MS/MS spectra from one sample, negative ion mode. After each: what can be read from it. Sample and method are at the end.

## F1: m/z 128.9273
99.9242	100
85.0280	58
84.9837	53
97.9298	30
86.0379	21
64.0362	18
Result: Likely inorganic or metal-containing ion. A better scan would help confirm this. The spectrum may be mixed. RT = 282 s Collision energy 21.5.

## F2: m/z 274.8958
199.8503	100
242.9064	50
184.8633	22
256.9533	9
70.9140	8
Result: Likely inorganic or metal-containing ion. RT = 283 s Collision energy 21.5.

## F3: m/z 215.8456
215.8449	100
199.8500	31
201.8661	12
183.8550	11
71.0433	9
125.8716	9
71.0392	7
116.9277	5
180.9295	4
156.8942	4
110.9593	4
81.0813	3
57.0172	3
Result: Likely inorganic or metal-containing ion. RT = 283 s Collision energy 21.5.

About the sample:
Source: Solanum lycopersicum
Acquired on: Thermo Q Exactive Plus Orbitrap
Study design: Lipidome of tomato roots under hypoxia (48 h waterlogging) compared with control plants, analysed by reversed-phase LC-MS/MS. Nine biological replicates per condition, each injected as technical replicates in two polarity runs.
Run details: extract: isopropanol/chloroform/methanol lipid extraction; method: C30 reversed phase, negative mode; treatment: control (no waterlogging); material: roots; strain: Moneymaker
Dataset: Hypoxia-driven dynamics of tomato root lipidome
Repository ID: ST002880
